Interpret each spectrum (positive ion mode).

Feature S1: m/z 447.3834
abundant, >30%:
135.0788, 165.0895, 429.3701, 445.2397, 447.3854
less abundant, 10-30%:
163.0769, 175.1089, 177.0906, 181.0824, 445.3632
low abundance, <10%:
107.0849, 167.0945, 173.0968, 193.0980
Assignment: Neutral losses: H2O to 429.3701. Fragments with one fitting formula: 107.0849 C8H11+. RT 13.2 min.

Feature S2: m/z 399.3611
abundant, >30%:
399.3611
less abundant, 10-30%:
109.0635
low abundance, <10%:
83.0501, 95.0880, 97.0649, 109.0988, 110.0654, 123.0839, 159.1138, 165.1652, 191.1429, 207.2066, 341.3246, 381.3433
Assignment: Tentative composition C28H47O+. RT 13.2 min.

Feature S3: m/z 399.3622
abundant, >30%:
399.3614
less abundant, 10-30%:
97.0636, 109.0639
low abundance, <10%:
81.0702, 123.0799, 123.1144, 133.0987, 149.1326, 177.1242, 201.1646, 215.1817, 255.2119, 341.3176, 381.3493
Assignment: C28H47O+; most likely C28H46O as [M+H]+. No structure assigned. Class: Steroids and steroid derivatives. RT 13.2 min.
Fragment ions: 81.0702 C6H9+ | 97.0636 C6H9O+ | 109.0639 C7H9O+ | 123.0799 C8H11O+ | 149.1326 C11H17+ | 341.3176 C25H41+ (loss of C3H6O) | 381.3493 C28H45+ (loss of H2O) | 399.3614 precursor
Possible structures for C28H46O [M+H]+ (probability): 0.29 CCC(C)CCCC(C)C1CCC2C3CCC4=CC(=O)CCC4(C)C3CCC12C | 0.14 campest-4-en-3-one, CC(C)C(C)CCC(C)C1CCC2C3CCC4=CC(=O)CCC4(C)C3CCC12C | 0.06 CC(C)CCCC(C)C1CCC2C3C(C)CC4=CC(=O)CCC4(C)C3CCC12C | 0.05 CCC(CCCC(C)C)C1CCC2C3CCC4=CC(=O)CCC4(C)C3CCC12C | 0.46 other

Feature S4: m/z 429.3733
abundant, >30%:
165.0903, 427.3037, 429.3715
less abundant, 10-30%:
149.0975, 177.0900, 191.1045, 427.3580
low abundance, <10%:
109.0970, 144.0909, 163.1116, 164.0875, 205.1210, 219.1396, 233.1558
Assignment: Ion formula C29H49O2+; adduct and structure open. A better scan would help confirm this. RT 13.2 min.
Fragment ions: 163.1116 C11H15O+ | 165.0903 C10H13O2+ | 177.0900 C11H13O2+ | 191.1045 C12H15O2+ | 205.1210 C13H17O2+ | 429.3715 precursor

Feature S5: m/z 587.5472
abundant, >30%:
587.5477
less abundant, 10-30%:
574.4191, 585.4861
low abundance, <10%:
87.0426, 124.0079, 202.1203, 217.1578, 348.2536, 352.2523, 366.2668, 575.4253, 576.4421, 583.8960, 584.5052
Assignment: Ion formula C36H72N2NaO2+; adduct and structure open. Another ion of the same compound would help confirm this. RT 13.2 min.

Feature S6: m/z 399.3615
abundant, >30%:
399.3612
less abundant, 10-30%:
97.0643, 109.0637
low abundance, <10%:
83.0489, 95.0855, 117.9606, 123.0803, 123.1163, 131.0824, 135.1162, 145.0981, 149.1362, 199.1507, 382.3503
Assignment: C28H47O+; most likely C28H46O as [M+H]+. No structure assigned. Class: Steroids and steroid derivatives. RT 13.2 min.
Fragment ions: 83.0489 C5H7O+ | 95.0855 C7H11+ | 97.0643 C6H9O+ | 109.0637 C7H9O+ | 123.0803 C8H11O+ | 123.1163 C9H15+ | 135.1162 C10H15+ | 399.3612 precursor
Possible structures for C28H46O [M+H]+ (probability): 0.20 CCC(C)CCCC(C)C1CCC2C3CCC4=CC(=O)CCC4(C)C3CCC12C | 0.06 campest-4-en-3-one, CC(C)C(C)CCC(C)C1CCC2C3CCC4=CC(=O)CCC4(C)C3CCC12C | 0.04 Brassicasterol, CC(C)C(C)C=CC(C)C1CCC2C3CC=C4CC(O)CCC4(C)C3CCC12C | 0.03 CC(C)CCCC(C)C1CCC2C3C(C)CC4=CC(=O)CCC4(C)C3CCC12C | 0.67 other

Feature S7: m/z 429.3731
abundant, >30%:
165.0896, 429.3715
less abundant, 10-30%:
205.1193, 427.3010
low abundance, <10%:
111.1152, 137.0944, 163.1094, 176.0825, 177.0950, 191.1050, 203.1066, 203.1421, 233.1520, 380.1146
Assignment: Tentative composition C29H49O2+. RT 13.3 min.
Fragment ions: 137.0944 C9H13O+ | 165.0896 C10H13O2+ | 176.0825 C11H12O2+• | 191.1050 C12H15O2+ | 203.1066 C13H15O2+ | 203.1421 C14H19O+ | 233.1520 C15H21O2+ | 429.3715 precursor

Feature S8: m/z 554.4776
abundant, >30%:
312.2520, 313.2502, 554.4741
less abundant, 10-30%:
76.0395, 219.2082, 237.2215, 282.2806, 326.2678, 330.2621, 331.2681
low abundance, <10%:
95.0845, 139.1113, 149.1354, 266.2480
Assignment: [M+H]+ of C33H63NO5; a weak lead is CC(C)CCCCCCCCCCCC(=O)OC(CCCCCCCCCCC(C)C)CC(=O)NCC(=O)O or something close to it. Class: Carboxylic acids and derivatives. RT 13.3 min.
Fragment ions: 76.0395 C2H6NO2+ | 95.0845 C7H11+ | 139.1113 C9H15O+ | 237.2215 C16H29O+ | 266.2480 C17H32NO+ | 312.2520 C18H34NO3+ | 326.2678 C19H36NO3+ | 330.2621 C18H36NO4+ | 554.4741 precursor
Possible structures for C33H63NO5 [M+H]+ (probability): 0.17 Topostin B-553, CCCCCCCCCCCCCC(CC(=O)NCC(=O)O)OC(=O)CCCCCCCCCCCC(C)C | 0.14 CC(C)CCCCCCCCCCCC(=O)OC(CCCCCCCCCCC(C)C)CC(=O)NCC(=O)O | 0.69 other

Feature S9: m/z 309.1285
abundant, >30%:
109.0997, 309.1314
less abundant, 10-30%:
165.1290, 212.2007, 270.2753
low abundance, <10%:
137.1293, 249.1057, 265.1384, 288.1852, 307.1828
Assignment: Neutral losses: CO2 to 265.1384, C2H4O2 to 249.1057. RT 13.3 min.

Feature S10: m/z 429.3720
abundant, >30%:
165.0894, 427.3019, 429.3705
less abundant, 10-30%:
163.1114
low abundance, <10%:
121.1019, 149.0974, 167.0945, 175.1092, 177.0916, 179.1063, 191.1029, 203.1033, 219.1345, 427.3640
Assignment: Tentative composition C29H49O2+. RT 13.3 min.

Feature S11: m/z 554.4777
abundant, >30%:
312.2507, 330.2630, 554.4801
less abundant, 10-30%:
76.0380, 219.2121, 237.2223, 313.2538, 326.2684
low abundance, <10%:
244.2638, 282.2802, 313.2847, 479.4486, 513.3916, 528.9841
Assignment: C33H64NO5+; most likely C33H63NO5 as [M+H]+. No structure assigned. A better scan would help confirm this. RT 13.3 min.
Fragment ions: 76.0380 C2H6NO2+ | 244.2638 C15H34NO+ | 312.2507 C18H34NO3+ | 326.2684 C19H36NO3+ | 330.2630 C18H36NO4+ | 554.4801 precursor
Possible structures for C33H63NO5 [M+H]+ (probability): 0.15 Topostin B-553, CCCCCCCCCCCCCC(CC(=O)NCC(=O)O)OC(=O)CCCCCCCCCCCC(C)C | 0.03 2-(9-tetradecanoyloxyheptadecanoylamino)acetic acid, CCCCCCCCCCCCCC(=O)OC(CCCCCCCC)CCCCCCCC(=O)NCC(=O)O | 0.03 2-(9-decanoyloxyhenicosanoylamino)acetic acid, CCCCCCCCCCCCC(CCCCCCCC(=O)NCC(=O)O)OC(=O)CCCCCCCCC | 0.03 2-(9-undecanoyloxyicosanoylamino)acetic acid, CCCCCCCCCCCC(CCCCCCCC(=O)NCC(=O)O)OC(=O)CCCCCCCCCC | 0.76 other

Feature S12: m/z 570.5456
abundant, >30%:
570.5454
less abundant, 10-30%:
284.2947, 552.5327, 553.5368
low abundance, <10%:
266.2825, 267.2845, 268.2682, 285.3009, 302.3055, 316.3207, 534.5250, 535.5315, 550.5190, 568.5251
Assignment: Tentatively the lipid Cer 35:0;O3 (C35H71NO4, [M+H]+). RT 13.3 min.
Fragment ions: 266.2825 C18H36N+ | 284.2947 C18H38NO+ | 302.3055 C18H40NO2+ | 316.3207 C19H42NO2+ | 534.5250 C35H68NO2+ (loss of 2 H2O) | 552.5327 C35H70NO3+ (loss of H2O) | 570.5454 precursor

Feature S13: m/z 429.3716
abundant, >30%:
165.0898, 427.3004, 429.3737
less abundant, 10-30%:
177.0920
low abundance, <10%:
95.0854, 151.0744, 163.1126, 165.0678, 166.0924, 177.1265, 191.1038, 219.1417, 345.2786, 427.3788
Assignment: Ion formula C29H49O2+; adduct and structure open. RT 13.3 min.

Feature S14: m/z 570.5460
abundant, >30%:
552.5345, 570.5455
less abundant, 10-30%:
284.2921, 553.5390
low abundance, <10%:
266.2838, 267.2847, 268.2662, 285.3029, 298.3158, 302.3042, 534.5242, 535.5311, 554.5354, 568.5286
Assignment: Tentatively the lipid Cer 35:0;O3 (C35H71NO4, [M+H]+). RT 13.3 min.
Fragment ions: 266.2838 C18H36N+ | 284.2921 C18H38NO+ | 302.3042 C18H40NO2+ | 534.5242 C35H68NO2+ (loss of 2 H2O) | 552.5345 C35H70NO3+ (loss of H2O) | 570.5455 precursor

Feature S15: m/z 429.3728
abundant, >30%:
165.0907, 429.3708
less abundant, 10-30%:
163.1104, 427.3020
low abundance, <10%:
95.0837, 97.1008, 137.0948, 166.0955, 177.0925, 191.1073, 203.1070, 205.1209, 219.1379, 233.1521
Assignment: C29H49O2+; most likely C29H48O2 as [M+H]+. No structure assigned. Class: Prenol lipids. RT 13.3 min.
Fragment ions: 97.1008 C7H13+ | 137.0948 C9H13O+ | 163.1104 C11H15O+ | 165.0907 C10H13O2+ | 203.1070 C13H15O2+ | 205.1209 C13H17O2+ | 219.1379 C14H19O2+ | 233.1521 C15H21O2+ | 429.3708 precursor
Possible structures for C29H48O2 [M+H]+ (probability): 0.25 Cc1c(C)c2c(c(C)c1O)CCC(C)(C=CCC(C)CCCC(C)CCCC(C)C)O2 | 0.04 Cc1c(C)c2c(c(C)c1O)CCC(C)(CCCC(C)CCCC(C)CCC1CC1C)O2 | 0.03 C=C(C)C(CCC(C)CCCC(C)C)CCC1(C)CCc2c(C)c(O)c(C)c(C)c2O1 | 0.68 other

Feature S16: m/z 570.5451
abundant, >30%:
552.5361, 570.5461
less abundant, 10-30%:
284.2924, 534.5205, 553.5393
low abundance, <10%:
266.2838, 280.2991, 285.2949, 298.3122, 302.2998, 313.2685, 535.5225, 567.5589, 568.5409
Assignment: Tentative composition C35H72NO4+. A better scan would help confirm this. RT 13.3 min.
Fragment ions: 266.2838 C18H36N+ | 280.2991 C19H38N+ | 284.2924 C18H38NO+ | 534.5205 C35H68NO2+ (loss of 2 H2O) | 570.5461 precursor

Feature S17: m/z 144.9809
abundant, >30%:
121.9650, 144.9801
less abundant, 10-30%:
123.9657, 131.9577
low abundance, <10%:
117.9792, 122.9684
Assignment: Likely inorganic or metal-containing ion. RT 13.4 min.

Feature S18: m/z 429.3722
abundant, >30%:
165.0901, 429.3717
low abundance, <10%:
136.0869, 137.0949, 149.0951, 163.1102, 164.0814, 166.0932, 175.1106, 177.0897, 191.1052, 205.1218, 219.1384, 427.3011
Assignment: C29H49O2+; most likely C29H48O2 as [M+H]+. No structure assigned. Class: Prenol lipids. RT 13.4 min.
Fragment ions: 137.0949 C9H13O+ | 149.0951 C10H13O+ | 163.1102 C11H15O+ | 164.0814 C10H12O2+• | 165.0901 C10H13O2+ | 175.1106 C12H15O+ | 177.0897 C11H13O2+ | 191.1052 C12H15O2+ | 205.1218 C13H17O2+ | 429.3717 precursor
Possible structures for C29H48O2 [M+H]+ (probability): 0.30 C=C(C)CCCC(C)CCCC(C)CCCC1(C)CCc2c(C)c(O)c(C)c(C)c2O1 | 0.03 C=C(C)C(CCC(C)CCCC(C)C)CCC1(C)CCc2c(C)c(O)c(C)c(C)c2O1 | 0.67 other

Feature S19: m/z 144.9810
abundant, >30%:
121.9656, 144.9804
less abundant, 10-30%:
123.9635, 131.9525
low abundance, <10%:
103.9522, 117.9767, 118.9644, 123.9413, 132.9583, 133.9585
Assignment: Likely inorganic or metal-containing ion. RT 13.4 min.

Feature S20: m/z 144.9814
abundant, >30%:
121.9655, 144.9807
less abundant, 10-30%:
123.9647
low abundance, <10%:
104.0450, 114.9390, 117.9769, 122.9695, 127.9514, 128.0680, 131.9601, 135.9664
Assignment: Likely inorganic or metal-containing ion. RT 13.5 min.

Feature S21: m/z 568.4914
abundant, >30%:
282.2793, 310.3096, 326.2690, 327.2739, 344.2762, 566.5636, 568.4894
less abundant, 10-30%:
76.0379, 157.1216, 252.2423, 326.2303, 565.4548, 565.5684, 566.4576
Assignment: Tentative composition C34H66NO5+. RT 13.5 min.
Fragment ions: 76.0379 C2H6NO2+ | 157.1216 C9H17O2+ | 282.2793 C18H36NO+ | 310.3096 C20H40NO+ | 326.2303 C18H32NO4+ | 326.2690 C19H36NO3+ | 344.2762 C19H38NO4+ | 568.4894 precursor
Possible structures for C34H65NO5 [M+H]+ (probability): 0.18 CC(C)CCCCCCCCCCCC(=O)OC(CCCCCCCCCCCC(C)C)CC(=O)NCC(=O)O | 0.05 CCCCCCCCCCCCCCC(CC(=O)NCC(=O)O)OC(=O)CCCCCCCCCCCC(C)C | 0.77 other

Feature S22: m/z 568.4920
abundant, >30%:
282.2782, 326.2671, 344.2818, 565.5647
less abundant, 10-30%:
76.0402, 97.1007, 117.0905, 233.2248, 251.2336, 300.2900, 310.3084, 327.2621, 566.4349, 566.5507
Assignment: C34H66NO5+; most likely C34H65NO5 as [M+H]+. No structure assigned. RT 13.6 min.
Fragment ions: 97.1007 C7H13+ | 117.0905 C6H13O2+ | 233.2248 C17H29+ | 282.2782 C18H36NO+ | 300.2900 C18H38NO2+ | 310.3084 C20H40NO+ | 326.2671 C19H36NO3+
Possible structures for C34H65NO5 [M+H]+ (probability): 0.08 2-(9-dodecanoyloxyicosanoylamino)acetic acid, CCCCCCCCCCCC(=O)OC(CCCCCCCCCCC)CCCCCCCC(=O)NCC(=O)O | 0.08 2-(8-hexadecanoyloxyhexadecanoylamino)acetic acid, CCCCCCCCCCCCCCCC(=O)OC(CCCCCCCC)CCCCCCC(=O)NCC(=O)O | 0.07 2-(9-tridecanoyloxynonadecanoylamino)acetic acid, CCCCCCCCCCCCC(=O)OC(CCCCCCCCCC)CCCCCCCC(=O)NCC(=O)O | 0.07 2-(7-icosanoyloxydodecanoylamino)acetic acid, CCCCCCCCCCCCCCCCCCCC(=O)OC(CCCCC)CCCCCC(=O)NCC(=O)O | 0.05 2-(9-undecanoyloxyhenicosanoylamino)acetic acid, CCCCCCCCCCCCC(CCCCCCCC(=O)NCC(=O)O)OC(=O)CCCCCCCCCC | 0.65 other

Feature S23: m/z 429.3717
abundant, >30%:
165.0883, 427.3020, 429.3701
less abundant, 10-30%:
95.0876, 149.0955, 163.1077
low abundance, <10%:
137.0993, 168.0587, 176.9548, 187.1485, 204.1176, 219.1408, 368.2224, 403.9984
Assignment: Tentative composition C29H49O2+. Much of the strong signal is not assigned to this ion. RT 13.6 min.

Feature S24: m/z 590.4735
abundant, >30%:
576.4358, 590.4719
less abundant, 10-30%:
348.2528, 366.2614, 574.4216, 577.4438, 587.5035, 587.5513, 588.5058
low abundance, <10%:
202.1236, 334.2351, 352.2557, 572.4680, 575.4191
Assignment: Ion formula C34H65NNaO5+; adduct and structure open. Another ion of the same compound would help confirm this. Much of the strong signal is not assigned to this ion. RT 13.6 min.

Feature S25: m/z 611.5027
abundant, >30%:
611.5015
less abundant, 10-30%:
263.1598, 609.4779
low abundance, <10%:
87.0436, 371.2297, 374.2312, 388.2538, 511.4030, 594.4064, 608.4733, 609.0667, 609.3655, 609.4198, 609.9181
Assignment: Fragments with one fitting formula: 87.0436 C4H7O2+. RT 13.6 min.

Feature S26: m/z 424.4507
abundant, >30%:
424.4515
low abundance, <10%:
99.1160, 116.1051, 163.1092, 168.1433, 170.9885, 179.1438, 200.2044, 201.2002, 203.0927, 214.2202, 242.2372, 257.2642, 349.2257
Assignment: Tentative composition C28H58NO+. A better scan would help confirm this. RT 13.7 min.

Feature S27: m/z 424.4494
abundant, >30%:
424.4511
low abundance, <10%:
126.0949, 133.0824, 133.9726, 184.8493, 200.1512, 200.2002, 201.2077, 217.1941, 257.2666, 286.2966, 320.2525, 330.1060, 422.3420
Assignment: Tentative composition C28H58NO+. RT 13.7 min.

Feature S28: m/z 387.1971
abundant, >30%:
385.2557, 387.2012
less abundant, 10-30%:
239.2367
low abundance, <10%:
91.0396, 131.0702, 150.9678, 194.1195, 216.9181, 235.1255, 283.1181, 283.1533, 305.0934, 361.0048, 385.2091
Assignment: Fragments with one fitting formula: 131.0702 C6H11O3+, 91.0396 C3H7O3+. RT 13.8 min.

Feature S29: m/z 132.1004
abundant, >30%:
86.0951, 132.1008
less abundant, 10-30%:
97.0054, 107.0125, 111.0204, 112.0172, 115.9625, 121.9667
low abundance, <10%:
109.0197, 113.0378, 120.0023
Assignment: [M+H]+ of C6H13NO2; a weak lead is Leucine, CC(C)CC(N)C(=O)O or something close to it. RT 13.9 min.

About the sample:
Species: Mus musculus
MS platform: maXis
This injection: material: feces
Study: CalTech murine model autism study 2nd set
